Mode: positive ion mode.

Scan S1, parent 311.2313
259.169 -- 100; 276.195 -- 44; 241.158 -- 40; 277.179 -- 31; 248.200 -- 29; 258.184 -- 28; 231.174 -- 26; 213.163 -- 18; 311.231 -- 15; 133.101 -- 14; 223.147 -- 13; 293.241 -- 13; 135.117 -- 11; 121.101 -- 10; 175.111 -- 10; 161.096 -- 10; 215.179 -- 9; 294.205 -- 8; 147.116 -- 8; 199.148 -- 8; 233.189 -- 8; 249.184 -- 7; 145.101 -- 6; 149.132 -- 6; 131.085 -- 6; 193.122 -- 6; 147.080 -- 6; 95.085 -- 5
Ranked ion formulas (unconfirmed): C17H31N2O3+ 0.26. Mass differences fit H2O + NH3 to 276.195. By mass alone: 149.132 C11H17+, 147.116 C11H15+, 135.117 C10H15+, 133.101 C10H13+, 121.101 C9H13+, 95.085 C7H11+. Eluted at 4.1 min.

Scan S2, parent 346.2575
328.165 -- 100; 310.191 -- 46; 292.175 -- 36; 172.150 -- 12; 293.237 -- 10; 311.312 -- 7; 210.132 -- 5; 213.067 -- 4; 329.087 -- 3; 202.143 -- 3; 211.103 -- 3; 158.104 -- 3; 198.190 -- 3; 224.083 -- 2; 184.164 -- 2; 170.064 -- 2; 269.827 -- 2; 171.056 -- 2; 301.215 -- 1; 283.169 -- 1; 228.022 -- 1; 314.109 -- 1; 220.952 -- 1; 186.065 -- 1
Ion formula C18H36NO5+; adduct and structure open. A better scan would help confirm this. Some main peaks are unassigned, so the spectrum may be mixed. Eluted at 4.2 min.

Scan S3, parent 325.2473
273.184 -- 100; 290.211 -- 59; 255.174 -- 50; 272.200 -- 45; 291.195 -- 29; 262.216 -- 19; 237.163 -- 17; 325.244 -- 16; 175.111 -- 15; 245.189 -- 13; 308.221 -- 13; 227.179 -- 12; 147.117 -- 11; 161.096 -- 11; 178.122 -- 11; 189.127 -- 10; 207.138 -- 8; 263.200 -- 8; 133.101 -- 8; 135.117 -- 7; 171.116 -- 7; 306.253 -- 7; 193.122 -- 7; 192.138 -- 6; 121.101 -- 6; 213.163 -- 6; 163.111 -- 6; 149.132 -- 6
Ranked ion formulas (unconfirmed): C18H33N2O3+ 0.80. The first would be C18H32N2O3 as [M+H]+. Assuming C18H33N2O3+: main product ions: 308.221 C18H30NO3+, 290.211 C18H28NO2+, 272.200 C18H26NO+, 263.200 C17H27O2+, 262.216 C17H28NO+, 245.189 C17H25O+, 227.179 C17H23+, 213.163 C16H21+, 207.138 C13H19O2+, 193.122 C12H17O2+, 192.138 C12H18NO+, 178.122 C11H16NO+, 175.111 C12H15O+, 171.116 C13H15+, 163.111 C11H15O+, 161.096 C11H13O+, 149.132 C11H17+, 147.117 C11H15+, 135.117 C10H15+, 133.101 C10H13+, 121.101 C9H13+. Mass differences fit NH3 to 308.221, H2O + NH3 to 290.211. Eluted at 4.2 min.

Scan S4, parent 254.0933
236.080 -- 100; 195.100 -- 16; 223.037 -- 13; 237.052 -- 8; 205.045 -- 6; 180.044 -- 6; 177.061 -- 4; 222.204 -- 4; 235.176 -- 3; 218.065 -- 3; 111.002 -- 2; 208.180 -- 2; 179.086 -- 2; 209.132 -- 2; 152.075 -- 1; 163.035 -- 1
Ion formula C13H17ClNO2+; adduct and structure open. A better scan would help confirm this. Eluted at 4.3 min.

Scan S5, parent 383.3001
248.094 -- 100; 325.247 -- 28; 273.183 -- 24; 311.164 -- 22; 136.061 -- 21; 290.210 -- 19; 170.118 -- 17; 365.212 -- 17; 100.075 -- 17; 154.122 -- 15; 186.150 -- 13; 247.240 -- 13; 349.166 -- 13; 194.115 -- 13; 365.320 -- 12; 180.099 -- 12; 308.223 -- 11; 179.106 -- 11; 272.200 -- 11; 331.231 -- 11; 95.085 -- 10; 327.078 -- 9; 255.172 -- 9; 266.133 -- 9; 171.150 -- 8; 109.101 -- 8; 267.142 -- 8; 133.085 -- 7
By mass alone: 171.150 C9H19N2O+, 170.118 C9H16NO2+, 154.122 C9H16NO+, 136.061 C5H6N5+, 109.101 C8H13+, 100.075 C5H10NO+, 95.085 C7H11+. Commonly read as 136.061 (protonated adenine), though other structures fit. Eluted at 4.3 min.

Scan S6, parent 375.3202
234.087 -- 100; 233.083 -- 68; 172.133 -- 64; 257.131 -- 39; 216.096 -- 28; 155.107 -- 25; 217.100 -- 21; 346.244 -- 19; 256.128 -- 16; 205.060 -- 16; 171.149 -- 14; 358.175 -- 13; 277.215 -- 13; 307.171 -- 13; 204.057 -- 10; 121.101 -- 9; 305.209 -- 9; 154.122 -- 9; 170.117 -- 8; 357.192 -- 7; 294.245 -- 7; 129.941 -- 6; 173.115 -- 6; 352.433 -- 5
By mass alone: 172.133 C9H18NO2+, 171.149 C9H19N2O+, 155.107 C9H15O2+, 121.101 C9H13+. Eluted at 4.4 min.

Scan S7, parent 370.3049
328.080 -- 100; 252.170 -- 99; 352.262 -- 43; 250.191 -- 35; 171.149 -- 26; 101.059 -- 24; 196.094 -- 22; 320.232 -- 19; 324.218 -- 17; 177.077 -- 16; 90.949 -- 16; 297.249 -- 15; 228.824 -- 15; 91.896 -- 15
By mass alone: 171.149 C9H19N2O+, 101.059 C5H9O2+. Eluted at 4.4 min.

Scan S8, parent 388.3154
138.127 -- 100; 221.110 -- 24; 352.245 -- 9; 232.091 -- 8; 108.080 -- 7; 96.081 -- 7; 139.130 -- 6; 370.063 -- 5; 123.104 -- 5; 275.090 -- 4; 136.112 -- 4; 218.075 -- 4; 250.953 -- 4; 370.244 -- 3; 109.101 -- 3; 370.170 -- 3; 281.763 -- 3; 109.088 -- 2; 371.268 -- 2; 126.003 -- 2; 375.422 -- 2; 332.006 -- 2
By mass alone: 138.127 C9H16N+, 108.080 C7H10N+, 96.081 C6H10N+. Eluted at 4.4 min.

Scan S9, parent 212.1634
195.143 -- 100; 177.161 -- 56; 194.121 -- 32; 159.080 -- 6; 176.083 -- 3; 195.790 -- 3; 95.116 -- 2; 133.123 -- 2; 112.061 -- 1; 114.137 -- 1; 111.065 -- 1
Tentative composition C12H22NO2+. Some main peaks are unassigned, so the spectrum may be mixed. Eluted at 4.5 min.

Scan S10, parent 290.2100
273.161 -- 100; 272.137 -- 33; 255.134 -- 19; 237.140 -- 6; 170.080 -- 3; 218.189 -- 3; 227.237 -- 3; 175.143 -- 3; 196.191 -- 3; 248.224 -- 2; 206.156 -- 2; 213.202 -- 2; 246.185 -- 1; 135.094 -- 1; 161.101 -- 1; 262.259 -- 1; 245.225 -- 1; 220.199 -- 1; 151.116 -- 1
Ion formula C18H28NO2+; adduct and structure open. A better scan would help confirm this. Some main peaks are unassigned, so the spectrum may be mixed. Eluted at 4.5 min.

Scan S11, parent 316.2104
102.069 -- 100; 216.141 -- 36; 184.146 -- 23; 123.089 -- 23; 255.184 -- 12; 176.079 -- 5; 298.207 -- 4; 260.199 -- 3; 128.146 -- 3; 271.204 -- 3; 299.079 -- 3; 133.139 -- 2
Ion formula C16H30NO5+; adduct and structure open. A better scan would help confirm this. Eluted at 4.7 min.

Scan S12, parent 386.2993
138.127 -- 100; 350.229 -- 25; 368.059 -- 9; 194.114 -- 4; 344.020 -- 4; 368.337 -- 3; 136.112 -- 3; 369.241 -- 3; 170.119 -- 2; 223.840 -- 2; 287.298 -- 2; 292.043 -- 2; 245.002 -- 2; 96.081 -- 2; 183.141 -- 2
Ranked ion formulas (unconfirmed): C20H40N3O4+ 0.29. By mass alone: 138.127 C9H16N+. Eluted at 4.7 min.

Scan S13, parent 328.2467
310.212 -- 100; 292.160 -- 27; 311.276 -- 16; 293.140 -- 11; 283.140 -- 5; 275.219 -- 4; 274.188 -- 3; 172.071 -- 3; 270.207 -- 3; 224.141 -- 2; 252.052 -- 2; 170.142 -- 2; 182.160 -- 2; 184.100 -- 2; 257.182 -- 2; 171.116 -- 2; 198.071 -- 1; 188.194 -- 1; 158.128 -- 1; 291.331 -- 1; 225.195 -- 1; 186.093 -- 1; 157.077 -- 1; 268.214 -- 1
Tentative composition C18H34NO4+. (p = 0.70). Eluted at 4.8 min.
Peak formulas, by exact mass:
  310.212 = C18H30O4+•

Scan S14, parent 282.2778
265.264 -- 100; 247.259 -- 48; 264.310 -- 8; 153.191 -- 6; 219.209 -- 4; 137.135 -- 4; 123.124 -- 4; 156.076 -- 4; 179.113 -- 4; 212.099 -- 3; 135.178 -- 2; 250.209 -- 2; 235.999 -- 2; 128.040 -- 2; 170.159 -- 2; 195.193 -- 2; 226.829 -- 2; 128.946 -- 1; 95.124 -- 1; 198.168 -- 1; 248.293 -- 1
Ion formula C18H36NO+; adduct and structure open. A better scan would help confirm this. Some main peaks are unassigned, so the spectrum may be mixed. Eluted at 4.8 min.

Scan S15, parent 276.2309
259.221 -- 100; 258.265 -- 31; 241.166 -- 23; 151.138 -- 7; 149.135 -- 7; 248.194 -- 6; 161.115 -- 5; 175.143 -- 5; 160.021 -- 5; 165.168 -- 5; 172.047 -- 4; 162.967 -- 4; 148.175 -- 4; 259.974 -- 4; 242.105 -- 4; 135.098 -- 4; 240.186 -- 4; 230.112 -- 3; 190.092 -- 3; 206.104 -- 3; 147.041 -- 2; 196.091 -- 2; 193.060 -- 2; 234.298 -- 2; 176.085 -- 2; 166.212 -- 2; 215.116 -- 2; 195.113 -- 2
Ion formula C18H30NO+; adduct and structure open. A better scan would help confirm this. Some main peaks are unassigned, so the spectrum may be mixed. Eluted at 4.9 min.

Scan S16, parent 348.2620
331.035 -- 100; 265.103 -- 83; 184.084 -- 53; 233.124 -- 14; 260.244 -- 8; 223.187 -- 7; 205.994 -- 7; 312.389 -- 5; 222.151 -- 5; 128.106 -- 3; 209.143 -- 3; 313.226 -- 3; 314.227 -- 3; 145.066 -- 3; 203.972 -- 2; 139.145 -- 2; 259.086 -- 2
Tentative composition C20H34N3O2+. A better scan would help confirm this. Eluted at 5.0 min.

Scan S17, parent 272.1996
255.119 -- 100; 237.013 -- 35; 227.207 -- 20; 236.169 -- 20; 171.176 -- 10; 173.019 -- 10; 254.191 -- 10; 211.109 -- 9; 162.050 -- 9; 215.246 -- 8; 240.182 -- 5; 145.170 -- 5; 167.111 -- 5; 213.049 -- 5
Ion formula C18H26NO+; adduct and structure open. A better scan would help confirm this. Some main peaks are unassigned, so the spectrum may be mixed. Eluted at 5.0 min.

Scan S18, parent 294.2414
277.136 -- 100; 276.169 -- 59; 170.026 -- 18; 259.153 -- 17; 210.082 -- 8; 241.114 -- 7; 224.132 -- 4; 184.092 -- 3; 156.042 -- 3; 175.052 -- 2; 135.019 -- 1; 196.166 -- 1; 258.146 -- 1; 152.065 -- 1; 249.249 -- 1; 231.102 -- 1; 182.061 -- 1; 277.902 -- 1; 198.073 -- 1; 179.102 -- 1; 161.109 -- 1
Ion formula C18H32NO2+; adduct and structure open. A better scan would help confirm this. Some main peaks are unassigned, so the spectrum may be mixed. Eluted at 5.2 min.

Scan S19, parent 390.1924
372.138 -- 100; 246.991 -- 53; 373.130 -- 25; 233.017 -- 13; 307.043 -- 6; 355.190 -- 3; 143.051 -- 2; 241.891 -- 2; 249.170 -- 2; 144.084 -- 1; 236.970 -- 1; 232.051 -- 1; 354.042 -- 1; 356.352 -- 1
Ion formula C21H29ClN3O2+; adduct and structure open. A better scan would help confirm this. Some main peaks are unassigned, so the spectrum may be mixed. Eluted at 5.2 min.

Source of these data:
Organism: Mus musculus
MS platform: LTQ Orbitrap Velos
Material: brain cortex
Method: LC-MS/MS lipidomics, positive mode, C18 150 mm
Treatment: mock (PBS)
Strain: C57BL/6J
Time: 6 days
Extract: MPLEx chloroform/methanol, lipid phase
Dataset: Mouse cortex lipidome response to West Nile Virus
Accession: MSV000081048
